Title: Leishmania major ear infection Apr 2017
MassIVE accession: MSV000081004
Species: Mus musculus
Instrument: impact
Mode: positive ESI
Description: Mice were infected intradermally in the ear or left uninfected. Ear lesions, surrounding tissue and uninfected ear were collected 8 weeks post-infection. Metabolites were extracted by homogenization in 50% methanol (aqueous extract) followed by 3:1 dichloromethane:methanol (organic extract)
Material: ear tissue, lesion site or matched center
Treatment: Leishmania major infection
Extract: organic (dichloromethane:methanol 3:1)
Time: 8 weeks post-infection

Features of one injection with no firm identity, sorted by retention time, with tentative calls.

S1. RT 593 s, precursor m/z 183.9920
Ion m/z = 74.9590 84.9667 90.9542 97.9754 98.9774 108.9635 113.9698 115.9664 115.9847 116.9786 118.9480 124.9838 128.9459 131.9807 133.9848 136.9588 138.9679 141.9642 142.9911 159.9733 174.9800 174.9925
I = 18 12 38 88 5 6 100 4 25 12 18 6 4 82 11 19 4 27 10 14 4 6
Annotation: Likely inorganic or metal-containing ion.

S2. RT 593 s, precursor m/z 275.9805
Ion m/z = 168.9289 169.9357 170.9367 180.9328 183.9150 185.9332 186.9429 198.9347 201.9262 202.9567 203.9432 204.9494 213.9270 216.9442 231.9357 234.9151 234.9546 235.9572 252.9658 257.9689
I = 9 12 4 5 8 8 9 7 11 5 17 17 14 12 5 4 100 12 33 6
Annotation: Likely inorganic or metal-containing ion.

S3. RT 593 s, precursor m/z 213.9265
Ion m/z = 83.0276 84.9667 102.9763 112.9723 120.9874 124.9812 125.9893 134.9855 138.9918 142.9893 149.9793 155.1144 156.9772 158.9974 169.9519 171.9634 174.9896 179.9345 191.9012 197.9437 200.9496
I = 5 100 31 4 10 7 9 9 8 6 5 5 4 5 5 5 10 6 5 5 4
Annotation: Likely inorganic or metal-containing ion. This scan alone may not settle the call.

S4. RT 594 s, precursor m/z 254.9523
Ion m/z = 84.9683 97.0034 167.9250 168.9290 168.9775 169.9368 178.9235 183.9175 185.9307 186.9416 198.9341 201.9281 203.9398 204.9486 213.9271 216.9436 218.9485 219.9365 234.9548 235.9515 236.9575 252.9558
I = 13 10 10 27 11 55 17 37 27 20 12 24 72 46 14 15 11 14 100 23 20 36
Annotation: Likely inorganic or metal-containing ion. This scan alone may not settle the call.

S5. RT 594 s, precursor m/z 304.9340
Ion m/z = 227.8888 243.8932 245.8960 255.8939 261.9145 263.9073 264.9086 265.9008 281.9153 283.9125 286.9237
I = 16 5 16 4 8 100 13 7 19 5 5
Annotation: Likely inorganic or metal-containing ion.

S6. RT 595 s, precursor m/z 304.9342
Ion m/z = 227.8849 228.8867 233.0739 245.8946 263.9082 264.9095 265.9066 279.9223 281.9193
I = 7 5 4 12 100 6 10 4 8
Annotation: Likely inorganic or metal-containing ion.

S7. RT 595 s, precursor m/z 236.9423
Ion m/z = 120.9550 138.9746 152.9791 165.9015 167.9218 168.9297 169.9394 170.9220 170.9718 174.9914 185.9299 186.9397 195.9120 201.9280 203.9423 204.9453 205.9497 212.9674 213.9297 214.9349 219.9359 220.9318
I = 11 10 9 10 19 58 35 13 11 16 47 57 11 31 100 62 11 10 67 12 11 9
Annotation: Likely inorganic or metal-containing ion.

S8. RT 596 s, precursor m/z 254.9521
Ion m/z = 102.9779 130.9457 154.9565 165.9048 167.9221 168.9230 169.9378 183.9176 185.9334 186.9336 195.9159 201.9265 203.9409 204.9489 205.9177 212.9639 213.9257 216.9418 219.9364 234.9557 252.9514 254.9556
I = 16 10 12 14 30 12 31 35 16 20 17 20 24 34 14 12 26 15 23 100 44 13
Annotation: Likely inorganic or metal-containing ion. This scan alone may not settle the call.

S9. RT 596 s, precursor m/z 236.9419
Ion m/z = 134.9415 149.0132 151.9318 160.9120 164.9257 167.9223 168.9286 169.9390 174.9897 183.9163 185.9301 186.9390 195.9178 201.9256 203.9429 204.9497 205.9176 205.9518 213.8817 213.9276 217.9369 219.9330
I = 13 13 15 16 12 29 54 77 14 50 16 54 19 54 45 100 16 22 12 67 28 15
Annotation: Likely inorganic or metal-containing ion. This scan alone may not settle the call.

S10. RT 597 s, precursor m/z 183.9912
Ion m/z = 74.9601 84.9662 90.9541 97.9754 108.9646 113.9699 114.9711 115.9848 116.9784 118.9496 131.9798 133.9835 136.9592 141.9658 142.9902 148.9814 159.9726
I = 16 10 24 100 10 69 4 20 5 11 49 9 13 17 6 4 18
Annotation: Likely inorganic or metal-containing ion.

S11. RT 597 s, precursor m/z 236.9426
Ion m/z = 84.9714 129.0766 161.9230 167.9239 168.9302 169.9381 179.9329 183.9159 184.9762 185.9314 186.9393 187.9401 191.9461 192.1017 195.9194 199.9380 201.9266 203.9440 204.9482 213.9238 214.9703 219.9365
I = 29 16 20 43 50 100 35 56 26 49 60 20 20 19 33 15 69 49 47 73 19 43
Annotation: Likely inorganic or metal-containing ion. This scan alone may not settle the call.

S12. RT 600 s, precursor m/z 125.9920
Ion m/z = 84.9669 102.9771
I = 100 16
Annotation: Likely inorganic or metal-containing ion.

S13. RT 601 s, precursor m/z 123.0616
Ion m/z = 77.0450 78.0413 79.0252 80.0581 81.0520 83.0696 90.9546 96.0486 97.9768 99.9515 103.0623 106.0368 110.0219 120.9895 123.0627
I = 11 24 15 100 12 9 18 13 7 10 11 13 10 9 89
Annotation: Mass differences fit NH3 to 106.0368, C2H2O to 81.0520, CH3NO to 78.0413. No formula scored well. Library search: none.

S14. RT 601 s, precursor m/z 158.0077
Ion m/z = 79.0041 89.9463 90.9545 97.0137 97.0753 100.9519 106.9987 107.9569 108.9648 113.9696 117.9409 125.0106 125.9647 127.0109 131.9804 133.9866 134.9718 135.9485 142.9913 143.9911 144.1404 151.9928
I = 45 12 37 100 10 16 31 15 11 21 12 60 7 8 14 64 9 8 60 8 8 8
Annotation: Mass differences fit C5H8 to 89.9463. No formula scored well. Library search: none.

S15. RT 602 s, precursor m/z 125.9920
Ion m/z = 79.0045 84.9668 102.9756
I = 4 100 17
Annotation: Likely inorganic or metal-containing ion.
